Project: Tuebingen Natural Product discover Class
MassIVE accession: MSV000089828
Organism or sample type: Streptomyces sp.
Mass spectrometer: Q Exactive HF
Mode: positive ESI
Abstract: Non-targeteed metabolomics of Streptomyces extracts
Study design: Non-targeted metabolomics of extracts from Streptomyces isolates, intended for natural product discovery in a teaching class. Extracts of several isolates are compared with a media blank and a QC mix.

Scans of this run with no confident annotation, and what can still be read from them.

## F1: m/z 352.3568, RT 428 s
55.0548 3 C4H7+
57.0705 3 C4H9+
67.0548 3 C5H7+
69.0705 4 C5H9+
83.0859 3 C6H11+
84.0814 19 C5H10N+
85.0649 5 C5H9O+
233.2336 2
268.2996 9 C18H38N+ (loss of C5H8O)
270.7180 2
303.3353 4
324.3617 5 C22H46N+ (loss of CO)
334.3476 9 C23H44N+ (loss of H2O)
352.3569 100 precursor
Interpretation: Ion C23H46NO+, likely [M+H]+ of C23H45NO; structure open. Estimated probability 0.72.

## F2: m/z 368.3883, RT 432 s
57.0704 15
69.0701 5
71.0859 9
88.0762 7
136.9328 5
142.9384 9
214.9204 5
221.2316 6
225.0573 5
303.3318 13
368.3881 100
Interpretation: Tentative composition C24H50NO+.

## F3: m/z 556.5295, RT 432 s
57.0705 12 C4H9+
60.0450 100 C2H6NO+
71.0861 10 C5H11+
81.0704 9 C6H9+
83.0859 7 C6H11+
95.0858 10 C7H11+
256.2631 13 C16H34NO+
264.2681 34 C18H34N+
265.2524 8 C18H33O+
282.2786 39 C18H36NO+
300.2892 27 C18H38NO2+
318.3001 9 C18H40NO3+
520.5085 7 C34H66NO2+ (loss of 2 H2O)
538.5191 30 C34H68NO3+ (loss of H2O)
Interpretation: Probably Cer 34:0;O3, C34H69NO4, as [M+H]+. Estimated probability 0.71.

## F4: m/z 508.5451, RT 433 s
57.0706 8 C4H9+
71.0859 2 C5H11+
74.0970 22 C4H12N+
85.1017 3 C6H13+
88.0758 2 C4H10NO+
127.1314 2
130.1437 1
162.1531 2
167.9000 2
256.2631 11 C16H34NO+
284.2944 6 C18H38NO+
508.5445 100 precursor
Interpretation: Ion C34H70NO+, likely [M+H]+ of C34H69NO; structure open. Likely class: Fatty Acyls. Estimated probability 0.90.
Candidates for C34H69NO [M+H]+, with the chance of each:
N-octadecylhexadecanamide, CCCCCCCCCCCCCCCCCCNC(=O)CCCCCCCCCCCCCCC 9%
CCCCCCCCCCCCCCCCCCCCCCCCCCCCCC(=O)N(CC)CC (in silico) 3%
not listed 88%

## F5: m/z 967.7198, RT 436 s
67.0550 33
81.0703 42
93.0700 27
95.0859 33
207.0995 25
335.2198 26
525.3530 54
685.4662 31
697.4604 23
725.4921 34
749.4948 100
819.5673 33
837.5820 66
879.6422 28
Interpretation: Fragments with one fitting formula: 95.0859 C7H11+, 93.0700 C7H9+, 81.0703 C6H9+. Formula: undetermined. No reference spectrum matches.

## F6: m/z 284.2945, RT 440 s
55.0549 12 C4H7+
55.9187 6
57.0705 11 C4H9+
69.0706 14 C5H9+
70.0658 15 C4H8N+
84.0808 11 C5H10N+
93.9763 5
97.1021 9 C7H13+ (loss of C11H25NO)
284.2948 100 precursor
Interpretation: Ion C18H38NO+, likely [M+H]+ of C18H37NO; structure open. Estimated probability 0.85.
Candidates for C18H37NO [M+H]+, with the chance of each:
N-octadecylidenehydroxylamine, CCCCCCCCCCCCCCCCCC=NO 18%
not listed 82%

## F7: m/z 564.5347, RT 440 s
55.0550 16 C4H7+
60.0450 54 C2H6NO+
67.0548 23 C5H7+
69.0704 19 C5H9+
70.0657 14 C4H8N+
81.0705 35 C6H9+
83.0860 17 C6H11+
95.0860 45 C7H11+
97.1016 14 C7H13+
109.1014 17 C8H13+
266.2841 42 C18H36N+
284.2943 86 C18H38NO+
528.5099 11
546.5238 100 C36H68NO2+ (loss of H2O)
Interpretation: Tentatively the lipid Cer 36:2;O2 (C36H69NO3, [M+H]+). Estimated probability 0.62.

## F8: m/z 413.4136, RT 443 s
57.0705 41 C4H9+
69.0704 55 C5H9+
71.0861 29 C5H11+
81.0703 69 C6H9+
83.0860 46 C6H11+
95.0859 100 C7H11+
107.0858 35 C8H11+
109.1014 74 C8H13+
121.1014 37 C9H13+
123.1170 38 C9H15+
135.1165 27 C10H15+
147.1164 28 C11H15+
149.1324 33 C11H17+
413.4188 29 precursor
Interpretation: Tentative composition C30H53+. Estimated probability 0.59.

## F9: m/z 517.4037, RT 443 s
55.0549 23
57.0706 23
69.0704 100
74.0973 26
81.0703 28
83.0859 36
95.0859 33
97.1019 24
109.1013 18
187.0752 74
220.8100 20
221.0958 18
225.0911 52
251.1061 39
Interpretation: Fragments with one fitting formula: 109.1013 C8H13+, 95.0859 C7H11+, 83.0859 C6H11+, 81.0703 C6H9+. Formula: undetermined. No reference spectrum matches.

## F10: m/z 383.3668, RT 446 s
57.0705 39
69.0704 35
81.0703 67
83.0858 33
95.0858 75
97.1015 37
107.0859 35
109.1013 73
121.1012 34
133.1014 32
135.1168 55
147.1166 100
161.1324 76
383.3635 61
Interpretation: Formula candidates: C28H47+, score 0.85. If C28H47+: main product ions: 161.1324 C12H17+, 147.1166 C11H15+, 135.1168 C10H15+, 133.1014 C10H13+, 121.1012 C9H13+, 109.1013 C8H13+, 107.0859 C8H11+, 97.1015 C7H13+, 95.0858 C7H11+, 83.0858 C6H11+, 81.0703 C6H9+, 69.0704 C5H9+, 57.0705 C4H9+. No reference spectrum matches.

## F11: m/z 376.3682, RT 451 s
55.0548 4 C4H7+
56.0501 5 C3H6N+
57.0705 4 C4H9+
67.0548 19 C5H7+
83.0860 5 C6H11+
109.1012 12 C8H13+
126.1278 75 C8H16N+
144.1380 7
218.1906 3 C15H24N+ (loss of C9H22N2)
218.2121 17
303.3219 4
376.3683 100 precursor
Interpretation: Tentative composition C24H46N3+. Estimated probability 0.58.
Candidates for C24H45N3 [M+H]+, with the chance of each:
2,4,6-triheptyl-1,3,5-triazine, CCCCCCCc1nc(CCCCCCC)nc(CCCCCCC)n1 48%
not listed 52%

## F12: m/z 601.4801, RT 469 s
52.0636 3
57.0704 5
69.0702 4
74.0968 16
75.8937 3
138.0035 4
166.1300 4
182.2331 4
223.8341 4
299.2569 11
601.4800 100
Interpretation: Fragments with one fitting formula: 74.0968 C4H12N+, 69.0702 C5H9+. Formula: undetermined. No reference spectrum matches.

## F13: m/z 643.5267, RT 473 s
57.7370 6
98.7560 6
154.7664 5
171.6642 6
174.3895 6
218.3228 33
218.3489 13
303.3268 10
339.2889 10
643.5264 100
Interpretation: Tentative composition C39H72NaO5+. This scan alone may not settle the call.

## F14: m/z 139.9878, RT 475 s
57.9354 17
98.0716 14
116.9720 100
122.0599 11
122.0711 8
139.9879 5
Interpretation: Formula: undetermined. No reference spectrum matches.

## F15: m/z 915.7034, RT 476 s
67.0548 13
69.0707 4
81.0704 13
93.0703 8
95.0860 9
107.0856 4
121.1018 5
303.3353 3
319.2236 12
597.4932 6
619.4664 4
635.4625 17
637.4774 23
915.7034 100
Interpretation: Fragments with one fitting formula: 107.0856 C8H11+, 95.0860 C7H11+, 93.0703 C7H9+. Formula: undetermined. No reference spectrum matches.

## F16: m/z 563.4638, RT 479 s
55.0549 37 C4H7+
57.0705 75 C4H9+
67.0548 52 C5H7+
69.0704 84 C5H9+
71.0861 53 C5H11+
81.0703 84 C6H9+
83.0860 64 C6H11+
85.1016 32 C6H13+
95.0859 100 C7H11+
97.1015 42 C7H13+
109.1014 52 C8H13+
121.1012 21 C9H13+
123.1168 23 C9H15+
563.4650 63 precursor
Interpretation: Tentative composition C35H63O5+.

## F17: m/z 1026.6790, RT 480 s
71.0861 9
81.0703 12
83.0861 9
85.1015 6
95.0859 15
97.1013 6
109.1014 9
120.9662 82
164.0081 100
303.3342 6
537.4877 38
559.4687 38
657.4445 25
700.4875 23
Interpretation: Fragments with one fitting formula: 109.1014 C8H13+, 97.1013 C7H13+, 95.0859 C7H11+, 85.1015 C6H13+, 81.0703 C6H9+. Formula: undetermined. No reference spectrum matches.

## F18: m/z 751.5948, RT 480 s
57.0705 33 C4H9+
67.0548 11 C5H7+
69.0704 18 C5H9+
71.0860 27 C5H11+
81.0703 25 C6H9+
83.0860 21 C6H11+
85.1016 16 C6H13+
95.0858 33 C7H11+
97.1014 13 C7H13+
109.1013 20 C8H13+
111.1169 7 C8H15+
123.1169 11 C9H15+
137.1324 6 C10H17+
537.4868 100 C34H65O4+
Interpretation: Tentatively CCCCCCCCCCCCCCCCCC(=O)OCC(COP(=O)(O)OCN)OC(=O)CCCCCCCCCCCCCCCCC or a related isomer (C40H80NO8P, [M+NH4]+). Estimated probability 0.51.

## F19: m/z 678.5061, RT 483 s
55.0549 8 C4H7+
57.0705 47 C4H9+
67.0548 15 C5H7+
69.0704 23 C5H9+
71.0861 36 C5H11+
81.0703 32 C6H9+
83.0860 24 C6H11+
85.1016 21 C6H13+
95.0858 41 C7H11+
96.0892 10
97.1014 16 C7H13+
109.1013 24 C8H13+
123.1169 12 C9H15+
538.4903 100
Interpretation: Ion formula C36H73NO8P+; adduct and structure open. Likely class: Glycerophospholipids. Estimated probability 0.99.

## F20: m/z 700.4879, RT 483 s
57.0705 22 C4H9+
67.0548 8 C5H7+
69.0705 11 C5H9+
71.0861 16 C5H11+
81.0704 15 C6H9+
83.0860 11 C6H11+
85.1016 10 C6H13+
95.0859 19 C7H11+
109.1014 10 C8H13+
120.9662 100
164.0082 95 C2H8NNaO4P+
537.4872 38
559.4697 32 C34H64NaO4+ (loss of C2H8NO4P)
657.4466 10 C34H67NaO8P+ (loss of C2H5N)
Interpretation: Ion formula C36H72NNaO8P+; adduct and structure open. Likely class: Glycerophospholipids. Estimated probability 0.99.

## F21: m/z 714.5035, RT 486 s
57.0705 19 C4H9+
69.0705 9 C5H9+
71.0862 11 C5H11+
81.0703 15 C6H9+
83.0859 10 C6H11+
85.1013 7 C6H13+
95.0859 20 C7H11+
97.1015 8 C7H13+
109.1015 10 C8H13+
120.9662 100
164.0082 89 C2H8NNaO4P+
551.5024 39
573.4844 38 C35H66NaO4+ (loss of C2H8NO4P)
671.4633 10 C35H69NaO8P+ (loss of C2H5N)
Interpretation: Ion formula C37H74NNaO8P+; adduct and structure open. Likely class: Glycerophospholipids. Estimated probability 0.98.

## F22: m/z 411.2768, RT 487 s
57.0705 19 C4H9+
71.0861 16 C5H11+
85.0226 6
89.0601 46 C4H9O2+
107.0705 100 C4H11O3+
142.9385 59
183.0507 7
224.7583 10
Interpretation: Ion C20H43O6S+, likely [M+H]+ of C20H42O6S; structure open. Likely class: Organic sulfuric acids and derivatives. Estimated probability 0.76.
Candidates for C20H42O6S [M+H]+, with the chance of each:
2-(2-hexadecoxyethoxy)ethyl hydrogen sulfate, CCCCCCCCCCCCCCCCOCCOCCOS(=O)(=O)O 39%
not listed 61%

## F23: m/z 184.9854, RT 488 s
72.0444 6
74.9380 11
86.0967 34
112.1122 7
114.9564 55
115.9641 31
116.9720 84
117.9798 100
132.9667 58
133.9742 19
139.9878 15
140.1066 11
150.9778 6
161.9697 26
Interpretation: Likely inorganic or metal-containing ion. Estimated probability 0.80.

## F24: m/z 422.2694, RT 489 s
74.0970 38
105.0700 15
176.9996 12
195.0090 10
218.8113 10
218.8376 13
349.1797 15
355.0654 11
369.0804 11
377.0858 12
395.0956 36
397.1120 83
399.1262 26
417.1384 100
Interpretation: Fragments with one fitting formula: 105.0700 C8H9+. Formula: undetermined. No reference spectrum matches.

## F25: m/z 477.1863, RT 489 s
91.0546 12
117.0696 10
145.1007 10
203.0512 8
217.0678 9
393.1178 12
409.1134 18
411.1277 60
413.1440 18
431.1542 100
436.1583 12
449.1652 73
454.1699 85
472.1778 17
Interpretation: Fragments with one fitting formula: 117.0696 C9H9+, 91.0546 C7H7+. Formula: undetermined. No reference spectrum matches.

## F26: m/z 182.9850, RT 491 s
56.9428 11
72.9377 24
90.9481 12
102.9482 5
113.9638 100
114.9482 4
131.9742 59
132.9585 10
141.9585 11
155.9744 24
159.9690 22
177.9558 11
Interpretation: Likely inorganic or metal-containing ion. Estimated probability 0.80.

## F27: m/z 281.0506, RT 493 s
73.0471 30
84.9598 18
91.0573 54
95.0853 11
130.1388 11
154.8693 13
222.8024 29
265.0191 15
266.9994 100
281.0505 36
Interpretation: Likely siloxane background ion. Estimated probability 0.95.

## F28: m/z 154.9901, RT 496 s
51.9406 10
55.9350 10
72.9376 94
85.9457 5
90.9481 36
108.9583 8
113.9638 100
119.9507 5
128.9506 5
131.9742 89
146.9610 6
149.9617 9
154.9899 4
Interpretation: Likely inorganic or metal-containing ion. Estimated probability 0.80.

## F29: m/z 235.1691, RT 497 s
57.0705 44 C4H9+ (loss of C11H14O2)
69.0643 4
149.0964 5 C10H13O+ (loss of C5H10O)
175.1480 5 C13H19+ (loss of C2H4O2)
179.1069 31 C11H15O2+ (loss of C4H8)
186.7795 5
217.1573 7
235.1687 100 precursor
Interpretation: Tentatively 3,5-Ditert-butyl-4-hydroxybenzaldehyde, CC(C)(C)c1cc(C=O)cc(C(C)(C)C)c1O or a related isomer (C15H22O2, [M+H]+). Estimated probability 0.56.
Candidates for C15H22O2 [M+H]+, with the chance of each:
3,5-Ditert-butyl-4-hydroxybenzaldehyde, CC(C)(C)c1cc(C=O)cc(C(C)(C)C)c1O 43%
3,5-Di-tert-butylsalicylaldehyde, CC(C)(C)c1cc(C=O)c(O)c(C(C)(C)C)c1 6%
not listed 51%
